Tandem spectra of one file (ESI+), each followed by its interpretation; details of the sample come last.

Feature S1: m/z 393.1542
* 393.1530|999 = precursor
* 375.1433|204 = C20H23O7+ loss of H2O
* 329.1409|165
* 375.1819|157
* 315.1230|144 = C18H19O5+ loss of C2H6O3
* 315.1597|136 = C19H23O4+ loss of CH2O4
* 241.1224|133 = C16H17O2+
* 269.1180|127 = C17H17O3+
* 287.1288|123 = C17H19O4+
* 357.1711|118
* 347.1479|114
* 269.1541|114 = C18H21O2+
* 301.1452|111 = C18H21O4+ loss of C2H4O4
* 227.1070|109 = C15H15O2+
Result: C20H25O8+; most likely C20H24O8 as [M+H]+. No structure assigned. Observed at 369 s.

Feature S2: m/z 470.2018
* 435.1597|999
* 389.1601|655 = C21H25O7+ loss of CH7NO3
* 357.1330|622 = C20H21O6+
* 403.1349|539
* 417.2024|537
* 375.1441|532 = C20H23O7+ loss of C2H9NO3
* 417.1440|478
* 407.1699|457 = C21H27O8+ loss of CH5NO2
* 329.1390|444 = C19H21O5+
* 453.1748|401 = C22H29O10+ loss of NH3
* 311.1281|364 = C19H19O4+
* 301.1447|355 = C18H21O4+
* 315.1232|352
* 357.1713|351 = C21H25O5+
Result: C22H32NO10+; most likely C22H28O10 as [M+NH4]+. No structure assigned. Observed at 370 s.

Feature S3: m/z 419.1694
* 419.1692|999 = precursor
* 401.1562|155
* 373.1644|122 = C21H25O6+ loss of CH2O2
* 355.1523|96
* 401.2090|88
* 313.1444|80 = C19H21O4+
* 295.1331|78 = C19H19O3+
* 267.1378|76 = C18H19O2+
* 309.1487|75 = C20H21O3+
* 355.1924|75
* 341.1389|71 = C20H21O5+ loss of C2H6O3
* 359.1498|69 = C20H23O6+ loss of C2H4O2
* 383.1488|63 = C22H23O6+ loss of 2 H2O
* 387.1435|63 = C21H23O7+ loss of CH4O
Result: Ion formula probably C22H27O8+. A better scan would help confirm this. Observed at 375 s.

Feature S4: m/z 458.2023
* 423.1623|999
* 377.1599|794 = C20H25O7+ loss of CH7NO3
* 363.1438|789 = C19H23O7+ loss of C2H9NO3
* 391.1373|635
* 317.1387|601 = C18H21O5+
* 345.1335|600 = C19H21O6+
* 405.1475|571
* 409.1500|549 = C20H25O9+ loss of CH7NO
* 395.1716|539 = C20H27O8+ loss of CH5NO2
* 303.1234|501
* 441.1747|468 = C21H29O10+ loss of NH3
* 299.1278|454 = C18H19O4+
* 331.1489|402
* 331.1174|389 = C18H19O6+
Result: Ion formula C21H32NO10+; adduct and structure open. Observed at 375 s.

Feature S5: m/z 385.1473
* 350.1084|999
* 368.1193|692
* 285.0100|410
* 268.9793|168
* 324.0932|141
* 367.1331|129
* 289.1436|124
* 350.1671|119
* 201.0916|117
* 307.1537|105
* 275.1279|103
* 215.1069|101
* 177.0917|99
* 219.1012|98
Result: Probably not a sample metabolite as such: calcium adduct ion, CaC18H30O4Cl+. Observed at 380 s.

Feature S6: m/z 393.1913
* 393.1931|999 = precursor
* 375.1432|985
* 375.1824|870 = C21H27O6+ loss of H2O
* 357.1704|731 = C21H25O5+ loss of 2 H2O
* 241.1227|682 = C16H17O2+
* 315.1231|682 = C18H19O5+ loss of C3H10O2
* 329.1757|680 = C20H25O4+ loss of CH2O2 + H2O
* 315.1598|663 = C19H23O4+ loss of C2H6O3
* 269.1180|662
* 329.1387|621 = C19H21O5+ loss of C2H8O2
* 301.1439|620 = C18H21O4+ loss of C3H8O3
* 347.1492|604 = C19H23O6+ loss of C2H6O
* 287.1285|573 = C17H19O4+
* 227.1071|555 = C15H15O2+
Result: Ion formula probably C21H29O7+. Observed at 381 s.

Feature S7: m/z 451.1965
* 451.2030|999
* 433.1912|335
* 327.1597|334 = C20H23O4+
* 355.1551|283 = C21H23O5+ loss of C2H8O4
* 373.1651|280 = C21H25O6+ loss of C2H6O3
* 309.1481|273 = C20H21O3+
* 415.1735|252
* 387.1842|252
* 341.1415|243
* 295.1332|237
* 281.1538|233 = C19H21O2+
* 267.1391|230 = C18H19O2+
* 419.1810|211
* 211.1125|209 = C15H15O+
Result: Ion formula probably C23H31O9+. Observed at 382 s.

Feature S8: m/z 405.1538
* 405.1528|999 = precursor
* 387.1851|123
* 341.1756|105
* 327.1597|94 = C20H23O4+ loss of CH2O4
* 369.1701|85
* 359.1862|84
* 299.1646|76 = C19H23O3+
* 281.1513|74
* 387.1436|73 = C21H23O7+ loss of H2O
* 267.1382|70 = C18H19O2+
* 281.1214|66
* 341.1389|65 = C20H21O5+ loss of CH2O2 + H2O
* 225.1283|64 = C16H17O+
* 295.1335|63 = C19H19O3+
Result: Ion formula C21H25O8+; adduct and structure open. May be an in-source fragment. Observed at 394 s.

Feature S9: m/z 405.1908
* 405.1920|999 = precursor
* 387.1843|365
* 341.1752|310 = C21H25O4+ loss of CH2O2 + H2O
* 387.1361|298
* 327.1599|251 = C20H23O4+ loss of C2H6O3
* 281.1543|218 = C19H21O2+
* 359.1874|210 = C21H27O5+ loss of CH2O2
* 369.1704|208 = C22H25O5+ loss of 2 H2O
* 345.1323|208 = C19H21O6+ loss of C3H8O
* 299.1322|177
* 253.1229|173 = C17H17O2+
* 299.1602|171
* 267.1382|168 = C18H19O2+
* 313.1805|167 = C20H25O3+ loss of C2H4O4
Result: C22H29O7+; most likely C22H28O7 as [M+H]+. No structure assigned. Observed at 399 s.

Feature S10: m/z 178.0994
* 178.0995|999 = precursor
* 97.1013|650 = C7H13+ loss of CH4ClNO
* 83.0857|467 = C6H11+ loss of C2H6ClNO
* 125.0962|294
* 86.0602|102 = C4H8NO+ loss of C4H9Cl
* 100.1121|100 = C6H14N+ loss of C2H3ClO
* 142.1228|95 = C8H16NO+ loss of HCl
* 107.0856|95
* 100.0757|74 = C5H10NO+ loss of C3H7Cl
* 81.0701|46 = C6H9+ loss of C2H8ClNO
* 79.0545|35 = C6H7+ loss of C2H10ClNO
* 83.0494|22
Result: Tentatively 8-chlorooctanamide, NC(=O)CCCCCCCCl (C8H16ClNO, [M+H]+). Class: Fatty Acyls. Observed at 400 s.
Possible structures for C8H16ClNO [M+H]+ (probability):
  64% 8-chlorooctanamide, NC(=O)CCCCCCCCl
  36% other

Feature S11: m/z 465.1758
* 465.1736|999 = precursor
* 369.1706|110 = C22H25O5+ loss of CH4O5
* 433.1427|110
* 107.0856|104 = C8H11+
* 383.1870|103
* 447.2132|101
* 109.0649|94 = C7H9O+
* 119.0860|93 = C9H11+
* 341.1391|86 = C20H21O5+
* 239.1081|82 = C16H15O2+
* 281.1531|82 = C19H21O2+
* 173.0963|81 = C12H13O+
* 355.1550|80 = C21H23O5+
* 429.1906|80
Result: Ion formula probably C23H29O10+. Observed at 402 s.

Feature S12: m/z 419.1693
* 419.1686|999 = precursor
* 401.1533|126
* 401.2057|71
* 383.1893|65
* 313.1441|64 = C19H21O4+
* 355.1537|62 = C21H23O5+ loss of CH2O2 + H2O
* 387.1429|61 = C21H23O7+ loss of CH4O
* 355.1924|60
* 341.1760|60 = C21H25O4+ loss of CH2O4
* 373.1627|56
* 359.1487|55 = C20H23O6+ loss of C2H4O2
* 295.1334|55 = C19H19O3+
* 327.1593|53 = C20H23O4+ loss of C2H4O4
* 211.1123|52 = C15H15O+
Result: Ion formula probably C22H27O8+. Observed at 405 s.

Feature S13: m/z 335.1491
* 335.1483|999 = precursor
* 317.1753|426
* 317.1386|406 = C18H21O5+ loss of H2O
* 289.1441|343 = C17H21O4+ loss of CH2O2
* 271.1337|280 = C17H19O3+ loss of CH2O2 + H2O
* 229.1226|277 = C15H17O2+
* 243.1383|253 = C16H19O2+ loss of C2H4O4
* 257.1178|248 = C16H17O3+ loss of C2H6O3
* 271.1696|237
* 275.1285|230 = C16H19O4+ loss of C2H4O2
* 215.1072|230 = C14H15O2+
* 171.1171|206 = C13H15+
* 145.1012|197 = C11H13+
* 159.1170|195 = C12H15+
Result: C18H23O6+; most likely C18H22O6 as [M+H]+. No structure assigned. Observed at 408 s.

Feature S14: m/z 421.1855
* 327.1577|999
* 405.1438|766
* 299.1260|732
* 313.1419|700
* 145.1013|676 = C11H13+
* 257.1178|666 = C16H17O3+
* 387.1836|658
* 345.1693|648 = C20H25O5+ loss of C2H4O3
* 405.1907|628
* 363.1418|621
* 391.1344|616
* 359.1844|609 = C21H27O5+ loss of CH2O3
* 267.1374|596 = C18H19O2+
* 345.1348|590 = C19H21O6+ loss of C3H8O2
Result: Ion formula probably C22H29O8+. Observed at 412 s.

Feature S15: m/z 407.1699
* 407.1689|999 = precursor
* 389.1544|172
* 343.1548|161 = C20H23O5+ loss of CH2O2 + H2O
* 283.1334|150 = C18H19O3+
* 241.1234|145 = C16H17O2+
* 389.2036|136
* 301.1443|131 = C18H21O4+
* 329.1386|125 = C19H21O5+ loss of C2H6O3
* 361.1651|112 = C20H25O6+ loss of CH2O2
* 255.1389|111 = C17H19O2+
* 375.1437|109 = C20H23O7+ loss of CH4O
* 297.1490|106 = C19H21O3+
* 269.1180|98 = C17H17O3+
* 283.1693|97 = C19H23O2+
Result: C21H27O8+; most likely C21H26O8 as [M+H]+. No structure assigned. Observed at 412 s.

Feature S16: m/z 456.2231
* 421.1886|999
* 403.1739|581
* 389.1612|567 = C21H25O7+ loss of CH9NO2
* 343.1550|508 = C20H23O5+
* 361.1651|490 = C20H25O6+ loss of C2H9NO3
* 375.1827|485
* 407.1785|450
* 439.2052|402
* 329.1384|377 = C19H21O5+
* 315.1591|373 = C19H23O4+
* 371.1499|362 = C21H23O6+ loss of CH11NO3
* 297.1491|353 = C19H21O3+
* 283.1321|339
* 315.1227|335
Result: Ion formula C22H34NO9+; adduct and structure open. Observed at 413 s.

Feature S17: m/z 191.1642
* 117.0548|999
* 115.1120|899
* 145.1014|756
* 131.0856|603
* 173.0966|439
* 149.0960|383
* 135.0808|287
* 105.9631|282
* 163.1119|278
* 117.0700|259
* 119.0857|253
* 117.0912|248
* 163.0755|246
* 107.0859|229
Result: Ion formula probably C10H23O3+. Some main peaks are unassigned, so the spectrum may be mixed. Observed at 414 s.

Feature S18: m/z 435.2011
* 417.1949|999
* 357.1711|691 = C21H25O5+ loss of C2H6O3
* 339.1596|683 = C21H23O4+ loss of C2H8O4
* 399.1781|652
* 371.1874|583 = C22H27O5+ loss of CH2O2 + H2O
* 109.0648|578 = C7H9O+
* 311.1646|577 = C20H23O3+
* 297.1493|576 = C19H21O3+
* 403.1330|569
* 325.1436|535 = C20H21O4+
* 417.1503|525
* 145.1015|524 = C11H13+
* 283.1337|510 = C18H19O3+
* 157.1020|482 = C12H13+
Result: Ion formula probably C23H31O8+. Observed at 415 s.

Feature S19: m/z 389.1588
* 389.1583|999 = precursor
* 371.1874|117
* 325.1808|108
* 371.1483|107 = C21H23O6+ loss of H2O
* 269.1542|78 = C18H21O2+
* 283.1679|77
* 343.1552|75 = C20H23O5+ loss of CH2O2
* 283.1339|72 = C18H19O3+
* 199.1116|70 = C14H15O+
* 343.1899|68
* 329.1384|67 = C19H21O5+ loss of C2H4O2
* 311.1314|66
* 325.1438|65 = C20H21O4+ loss of CH2O2 + H2O
* 311.1610|63
Result: Ion formula probably C21H25O7+. Observed at 419 s.

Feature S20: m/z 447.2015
* 429.1399|999
* 429.1938|755
* 383.1851|665 = C23H27O5+ loss of CH2O2 + H2O
* 323.1648|544 = C21H23O3+
* 369.1718|536 = C22H25O5+ loss of C2H6O3
* 411.1794|504 = C24H27O6+ loss of 2 H2O
* 145.1015|474 = C11H13+
* 119.0856|444 = C9H11+
* 309.1474|428
* 133.1013|410 = C10H13+
* 107.0854|396 = C8H11+
* 351.1582|391 = C22H23O4+ loss of C2H8O4
* 109.0649|389 = C7H9O+
* 227.1068|388 = C15H15O2+
Result: C24H31O8+; most likely C24H30O8 as [M+H]+. No structure assigned. Observed at 421 s.
Possible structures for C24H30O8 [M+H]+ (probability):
  40% COC(=O)C1C(O)C2=CC(=O)CCC2(C)C23OC2CC2(C)C(CCC24CC(O)C(=O)O4)C13
  60% other

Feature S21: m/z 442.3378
* 117.0912|999 = C6H13O2+
* 175.1332|355 = C9H19O3+
* 407.1664|197
* 393.1549|158
* 329.1385|146
* 347.1492|132
* 375.1412|128
* 379.1757|117
* 233.1750|109 = C12H25O4+
* 287.1286|105
* 115.0757|100 = C6H11O2+
* 365.1599|98
* 425.3117|98 = C21H45O8+ loss of NH3
* 315.1228|98
Result: [M+NH4]+ of C21H44O8; probably PPG (7), CC(O)COC(C)COC(C)COC(C)COC(C)COC(C)COC(C)CO or a near isomer. Class: Organooxygen compounds. Observed at 421 s.
Possible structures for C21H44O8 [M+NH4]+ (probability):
  16% PPG (7), CC(O)COC(C)COC(C)COC(C)COC(C)COC(C)COC(C)CO
  84% other

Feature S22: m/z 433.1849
* 433.1848|999 = precursor
* 415.1728|125
* 355.1542|81 = C21H23O5+ loss of C2H6O3
* 401.1608|66 = C22H25O7+ loss of CH4O
* 145.1012|66 = C11H13+
* 369.2077|64
* 309.1488|62 = C20H21O3+
* 173.0951|61
* 397.1586|60
* 327.1595|58 = C20H23O4+
* 211.1123|56 = C15H15O+
* 187.1121|55 = C13H15O+
* 387.1809|55 = C22H27O6+ loss of CH2O2
* 109.0652|55 = C7H9O+
Result: C23H29O8+; most likely C23H28O8 as [M+H]+. No structure assigned. A better scan would help confirm this. Observed at 423 s.
Possible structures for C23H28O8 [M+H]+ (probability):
  14% Salvinorin A, COC(=O)C1CC(OC(C)=O)C(=O)C2C1(C)CCC1C(=O)OC(c3ccoc3)CC12C
  9% COC(=O)C1=CCC23CCC(C(C)(C=CC=C(C)C(=O)O)OC2=O)C3(C(=O)OC)CC1
  3% COC(=O)C1C(=O)OC2(C=C(C)C(C)=O)C1(C)CC1OC(=O)C23CCC(=O)C(C)(C)C13 (in silico)
  74% other

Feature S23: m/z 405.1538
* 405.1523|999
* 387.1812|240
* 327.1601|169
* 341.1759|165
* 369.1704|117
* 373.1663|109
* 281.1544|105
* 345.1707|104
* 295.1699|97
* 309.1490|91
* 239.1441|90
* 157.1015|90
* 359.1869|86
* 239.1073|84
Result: By mass alone: 157.1015 C12H13+. Observed at 432 s.

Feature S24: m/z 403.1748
* 403.1740|999 = precursor
* 385.1614|118
* 385.2069|86
* 339.1595|77 = C21H23O4+ loss of CH2O2 + H2O
* 325.1433|68 = C20H21O4+ loss of C2H6O3
* 283.1331|67 = C18H19O3+
* 297.1477|64 = C19H21O3+
* 237.1282|63 = C17H17O+
* 357.1698|63 = C21H25O5+ loss of CH2O2
* 339.1965|63
* 343.1541|62 = C20H23O5+ loss of C2H4O2
* 159.1169|62 = C12H15+
* 171.1174|60 = C13H15+
* 161.0965|57 = C11H13O+
Result: Ion formula probably C22H27O7+. A better scan would help confirm this. Observed at 435 s.

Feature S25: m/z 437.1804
* 437.1793|999 = precursor
* 359.1493|141 = C20H23O6+ loss of C2H6O3
* 405.1500|133
* 419.1690|113 = C22H27O8+ loss of H2O
* 107.0857|107 = C8H11+
* 211.1126|101 = C15H15O+
* 271.1335|101 = C17H19O3+
* 327.1602|98 = C20H23O4+
* 419.2199|98
* 239.1069|97 = C16H15O2+
* 401.2034|96
* 157.1016|93 = C12H13+
* 123.0804|92 = C8H11O+
* 187.1122|91 = C13H15O+
Result: Ion formula probably C22H29O9+. Observed at 438 s.
Possible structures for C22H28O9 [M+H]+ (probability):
  29% holocanthone, CC(=O)OC1C(=O)OC2CC3C(C)=CC(=O)C(O)C3(C)C3C4(O)OCC23C1C(C)C4O
  71% other

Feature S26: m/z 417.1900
* 417.1918|999 = precursor
* 399.1826|159
* 209.1339|113
* 173.0966|108 = C12H13O+
* 353.1757|104 = C22H25O4+ loss of CH2O2 + H2O
* 371.1859|98 = C22H27O5+ loss of CH2O2
* 339.1570|93
* 157.1017|88 = C12H13+
* 357.1711|88 = C21H25O5+ loss of C2H4O2
* 311.1647|79 = C20H23O3+
* 201.0913|76 = C13H13O2+
* 159.1172|74 = C12H15+
* 169.1017|73 = C13H13+
* 133.1014|73 = C10H13+
Result: Ion formula C23H29O7+; adduct and structure open. A better scan would help confirm this. Observed at 438 s.

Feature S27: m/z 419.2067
* 419.2079|999 = precursor
* 401.2020|547
* 355.1910|433 = C22H27O4+ loss of CH2O2 + H2O
* 267.1386|396 = C18H19O2+
* 387.1419|380
* 341.1400|371 = C20H21O5+ loss of C3H10O2
* 401.1492|362
* 341.1720|310
* 383.1871|305 = C23H27O5+ loss of 2 H2O
* 295.1692|284 = C20H23O2+
* 239.1075|283 = C16H15O2+
* 373.2063|282
* 227.1078|277 = C15H15O2+
* 215.1071|276 = C14H15O2+
Result: Ion formula C23H31O7+; adduct and structure open. Observed at 439 s.

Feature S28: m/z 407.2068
* 407.2080|999 = precursor
* 389.1531|862
* 329.1724|802
* 389.2027|735
* 255.1389|720 = C17H19O2+
* 371.1896|693
* 329.1454|675
* 343.1925|670
* 241.1223|650 = C16H17O2+
* 283.1328|648
* 343.1558|648 = C20H23O5+ loss of C2H8O2
* 301.1441|646 = C18H21O4+
* 361.1649|630 = C20H25O6+ loss of C2H6O
* 269.1538|625 = C18H21O2+
Result: C22H31O7+; most likely C22H30O7 as [M+H]+. No structure assigned. Observed at 441 s.

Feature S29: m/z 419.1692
* 419.1685|999 = precursor
* 401.2014|112
* 295.1695|84
* 341.1759|79
* 355.1911|78
* 401.1579|78 = C20H26NaO7+ loss of H2O
* 383.1870|71
* 387.1393|68
* 281.1541|63 = C19H21O2+
* 119.0857|59 = C9H11+
* 253.1229|57 = C17H17O2+
* 183.1158|55
* 313.1812|55
* 171.1168|55 = C13H15+
Result: Ion formula probably C20H28NaO8+. Another ion of the same compound would help confirm this. Observed at 443 s.

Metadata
Source given for the study: environmental samples
Acquired on: Q Exactive
Extract: solid phase extraction (PPL), methanol
Material: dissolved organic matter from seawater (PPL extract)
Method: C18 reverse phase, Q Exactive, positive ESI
Dataset: Lab ETNP 2017 and 2018
Repository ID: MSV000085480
